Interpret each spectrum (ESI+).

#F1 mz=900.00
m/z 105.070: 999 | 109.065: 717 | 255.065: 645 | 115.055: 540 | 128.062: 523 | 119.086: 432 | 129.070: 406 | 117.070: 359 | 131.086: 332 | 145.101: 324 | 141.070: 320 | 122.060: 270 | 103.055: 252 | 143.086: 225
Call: Low-mass fragments fit 145.101 C11H13+, 143.086 C11H11+, 141.070 C11H9+, 131.086 C10H11+, 129.070 C10H9+, 122.060 C7H8NO+, 119.086 C9H11+, 117.070 C9H9+, 115.055 C9H7+, 109.065 C7H9O+, 105.070 C8H9+, 103.055 C8H7+. No confident formula. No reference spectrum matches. Eluted at 430 s.

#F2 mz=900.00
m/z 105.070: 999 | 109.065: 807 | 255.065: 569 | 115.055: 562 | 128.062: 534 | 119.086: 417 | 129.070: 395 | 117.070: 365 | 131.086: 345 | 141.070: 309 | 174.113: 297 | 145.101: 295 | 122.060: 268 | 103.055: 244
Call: Low-mass fragments fit 174.113 C8H16NO3+, 145.101 C11H13+, 141.070 C11H9+, 131.086 C10H11+, 129.070 C10H9+, 122.060 C7H8NO+, 119.086 C9H11+, 117.070 C9H9+, 115.055 C9H7+, 109.065 C7H9O+, 105.070 C8H9+, 103.055 C8H7+. No confident formula. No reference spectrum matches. Eluted at 430 s.

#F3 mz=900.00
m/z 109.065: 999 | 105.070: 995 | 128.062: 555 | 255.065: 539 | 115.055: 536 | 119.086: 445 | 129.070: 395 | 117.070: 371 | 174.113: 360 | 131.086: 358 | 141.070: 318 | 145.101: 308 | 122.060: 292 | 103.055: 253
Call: Low-mass fragments fit 174.113 C8H16NO3+, 145.101 C11H13+, 141.070 C11H9+, 131.086 C10H11+, 129.070 C10H9+, 122.060 C7H8NO+, 119.086 C9H11+, 117.070 C9H9+, 115.055 C9H7+, 109.065 C7H9O+, 105.070 C8H9+, 103.055 C8H7+. No confident formula. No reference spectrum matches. Eluted at 431 s.

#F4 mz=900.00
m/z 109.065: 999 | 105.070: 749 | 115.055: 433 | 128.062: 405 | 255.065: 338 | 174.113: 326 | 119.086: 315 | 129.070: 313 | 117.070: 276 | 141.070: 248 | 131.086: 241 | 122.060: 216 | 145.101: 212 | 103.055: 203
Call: Low-mass fragments fit 174.113 C8H16NO3+, 145.101 C11H13+, 141.070 C11H9+, 131.086 C10H11+, 129.070 C10H9+, 122.060 C7H8NO+, 119.086 C9H11+, 117.070 C9H9+, 115.055 C9H7+, 109.065 C7H9O+, 105.070 C8H9+, 103.055 C8H7+. No confident formula. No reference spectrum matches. Eluted at 431 s.

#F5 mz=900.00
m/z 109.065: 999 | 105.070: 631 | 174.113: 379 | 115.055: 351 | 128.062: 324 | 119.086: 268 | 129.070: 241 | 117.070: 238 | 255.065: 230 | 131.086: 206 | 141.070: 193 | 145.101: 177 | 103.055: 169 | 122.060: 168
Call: Low-mass fragments fit 174.113 C8H16NO3+, 145.101 C11H13+, 141.070 C11H9+, 131.086 C10H11+, 129.070 C10H9+, 122.060 C7H8NO+, 119.086 C9H11+, 117.070 C9H9+, 115.055 C9H7+, 109.065 C7H9O+, 105.070 C8H9+, 103.055 C8H7+. No confident formula. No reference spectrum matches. Eluted at 432 s.

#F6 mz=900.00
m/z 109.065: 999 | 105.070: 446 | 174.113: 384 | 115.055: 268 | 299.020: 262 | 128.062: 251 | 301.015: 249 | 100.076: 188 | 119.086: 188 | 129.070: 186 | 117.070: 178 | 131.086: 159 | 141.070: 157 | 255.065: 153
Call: Low-mass fragments fit 174.113 C8H16NO3+, 141.070 C11H9+, 131.086 C10H11+, 129.070 C10H9+, 119.086 C9H11+, 117.070 C9H9+, 115.055 C9H7+, 109.065 C7H9O+, 105.070 C8H9+, 100.076 C5H10NO+. No confident formula. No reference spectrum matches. Eluted at 432 s.

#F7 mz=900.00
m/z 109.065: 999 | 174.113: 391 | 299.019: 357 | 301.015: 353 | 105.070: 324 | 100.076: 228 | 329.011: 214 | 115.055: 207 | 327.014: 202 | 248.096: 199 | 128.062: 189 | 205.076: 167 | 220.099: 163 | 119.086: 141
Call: Low-mass fragments fit 174.113 C8H16NO3+, 119.086 C9H11+, 115.055 C9H7+, 109.065 C7H9O+, 105.070 C8H9+, 100.076 C5H10NO+. No confident formula. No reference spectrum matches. Eluted at 433 s.

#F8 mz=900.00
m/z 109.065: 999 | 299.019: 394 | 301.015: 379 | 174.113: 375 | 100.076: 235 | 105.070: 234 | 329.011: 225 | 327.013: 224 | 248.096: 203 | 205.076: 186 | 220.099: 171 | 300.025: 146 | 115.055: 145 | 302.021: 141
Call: Low-mass fragments fit 174.113 C8H16NO3+, 115.055 C9H7+, 109.065 C7H9O+, 105.070 C8H9+, 100.076 C5H10NO+. No confident formula. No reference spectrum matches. Eluted at 433 s.

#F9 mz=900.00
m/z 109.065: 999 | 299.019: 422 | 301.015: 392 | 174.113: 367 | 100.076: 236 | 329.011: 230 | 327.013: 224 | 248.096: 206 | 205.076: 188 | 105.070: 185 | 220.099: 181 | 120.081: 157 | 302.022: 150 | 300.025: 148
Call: Low-mass fragments fit 174.113 C8H16NO3+, 120.081 C8H10N+, 109.065 C7H9O+, 105.070 C8H9+, 100.076 C5H10NO+. Often a marker: 120.081 (phenylalanine immonium); isomers are possible. No confident formula. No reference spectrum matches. Eluted at 434 s.

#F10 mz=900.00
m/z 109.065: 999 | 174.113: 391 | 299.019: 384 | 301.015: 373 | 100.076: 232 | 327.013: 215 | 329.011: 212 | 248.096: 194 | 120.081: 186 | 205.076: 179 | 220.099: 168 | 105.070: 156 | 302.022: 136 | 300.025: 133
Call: Low-mass fragments fit 174.113 C8H16NO3+, 120.081 C8H10N+, 109.065 C7H9O+, 105.070 C8H9+, 100.076 C5H10NO+. Often a marker: 120.081 (phenylalanine immonium); isomers are possible. No confident formula. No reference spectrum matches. Eluted at 434 s.

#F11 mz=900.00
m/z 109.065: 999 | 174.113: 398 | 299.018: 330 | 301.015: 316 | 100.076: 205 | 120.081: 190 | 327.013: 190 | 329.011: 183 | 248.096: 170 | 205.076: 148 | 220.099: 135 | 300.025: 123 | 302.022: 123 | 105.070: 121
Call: Low-mass fragments fit 174.113 C8H16NO3+, 120.081 C8H10N+, 109.065 C7H9O+, 105.070 C8H9+, 100.076 C5H10NO+. Often a marker: 120.081 (phenylalanine immonium); isomers are possible. No confident formula. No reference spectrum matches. Eluted at 435 s.

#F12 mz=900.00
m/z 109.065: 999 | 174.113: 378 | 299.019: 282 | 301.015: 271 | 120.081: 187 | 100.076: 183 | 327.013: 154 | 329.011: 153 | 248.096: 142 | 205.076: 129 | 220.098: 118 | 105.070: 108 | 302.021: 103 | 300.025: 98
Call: Low-mass fragments fit 174.113 C8H16NO3+, 120.081 C8H10N+, 109.065 C7H9O+, 105.070 C8H9+, 100.076 C5H10NO+. Often a marker: 120.081 (phenylalanine immonium); isomers are possible. No confident formula. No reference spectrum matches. Eluted at 436 s.

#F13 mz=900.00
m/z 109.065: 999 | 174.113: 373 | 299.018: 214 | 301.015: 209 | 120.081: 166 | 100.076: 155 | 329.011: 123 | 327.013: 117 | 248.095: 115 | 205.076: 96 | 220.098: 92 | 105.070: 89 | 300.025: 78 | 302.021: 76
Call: Low-mass fragments fit 174.113 C8H16NO3+, 120.081 C8H10N+, 109.065 C7H9O+, 105.070 C8H9+, 100.076 C5H10NO+. Often a marker: 120.081 (phenylalanine immonium); isomers are possible. No confident formula. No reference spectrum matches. Eluted at 436 s.

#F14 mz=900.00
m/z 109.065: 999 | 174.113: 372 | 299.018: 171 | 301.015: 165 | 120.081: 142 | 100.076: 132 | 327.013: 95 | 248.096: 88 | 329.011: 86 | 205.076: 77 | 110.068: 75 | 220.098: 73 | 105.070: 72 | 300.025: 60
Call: Low-mass fragments fit 174.113 C8H16NO3+, 120.081 C8H10N+, 109.065 C7H9O+, 105.070 C8H9+, 100.076 C5H10NO+. No confident formula. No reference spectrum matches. Eluted at 437 s.

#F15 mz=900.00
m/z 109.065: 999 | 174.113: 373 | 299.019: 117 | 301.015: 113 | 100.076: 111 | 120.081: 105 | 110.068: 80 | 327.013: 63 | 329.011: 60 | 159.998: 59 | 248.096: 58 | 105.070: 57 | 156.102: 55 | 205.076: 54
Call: Low-mass fragments fit 174.113 C8H16NO3+, 156.102 C8H14NO2+, 120.081 C8H10N+, 109.065 C7H9O+, 105.070 C8H9+, 100.076 C5H10NO+. No confident formula. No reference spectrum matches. Eluted at 437 s.

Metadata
Acquired on: Q Exactive HF
Preparation in this study: Mixture of known natural product standards analysed on a Q Exactive HF with DDA MS/MS or all-ion fragmentation.
Run details: material: mixture of known natural products; run type: standard; method: all ion fragmentation (AIF), Q Exactive HF
Title: DDA MS/MS and AIF of a mixture of known Natural Products.
Accession: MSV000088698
